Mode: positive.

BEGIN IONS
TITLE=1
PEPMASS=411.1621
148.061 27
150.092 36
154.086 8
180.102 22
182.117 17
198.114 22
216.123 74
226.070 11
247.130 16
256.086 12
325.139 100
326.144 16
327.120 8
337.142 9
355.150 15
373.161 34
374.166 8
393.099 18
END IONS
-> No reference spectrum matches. Formula: undetermined. By mass alone: 148.061 C5H10NO4+. Elutes at 0.3 min.

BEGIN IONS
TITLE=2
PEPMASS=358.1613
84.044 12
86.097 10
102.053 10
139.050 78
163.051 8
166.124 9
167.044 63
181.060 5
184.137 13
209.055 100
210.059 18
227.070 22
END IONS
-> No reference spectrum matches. Formula: undetermined. By mass alone: 139.050 C6H7N2O2+, 86.097 C5H12N+. Elutes at 2.9 min.

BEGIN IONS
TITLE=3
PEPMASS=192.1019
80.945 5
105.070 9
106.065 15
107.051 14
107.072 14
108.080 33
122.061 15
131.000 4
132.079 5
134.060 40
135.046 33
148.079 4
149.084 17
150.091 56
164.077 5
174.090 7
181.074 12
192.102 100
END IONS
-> Ion formula C11H14NO2+; adduct and structure open. A better scan would help confirm this. Estimated probability 0.98. Elutes at 2.8 min.
Assigned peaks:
  192.102 C11H14NO2+ precursor
  150.091 C9H12NO+ loss of C2H2O
  149.084 C9H11NO+•
  134.060 C8H8NO+ loss of C3H6O
  122.061 C7H8NO+ loss of C4H6O
  106.065 C7H8N+ loss of C4H6O2
  105.070 C8H9+ loss of C3H5NO2

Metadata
Sample origin: Homo sapiens
MS platform: maXis
Preparation in this study: Dry fecal swabs extracted with 90% ethanol, resuspended in 50% methanol; internal standards sulfonamides; C18 reverse-phase UHPLC, Bruker maXis Impact HD, positive ESI.
Material: feces (swab extract)
Extract: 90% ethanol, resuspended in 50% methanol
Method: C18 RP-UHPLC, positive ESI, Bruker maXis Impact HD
Project: feeding study
MassIVE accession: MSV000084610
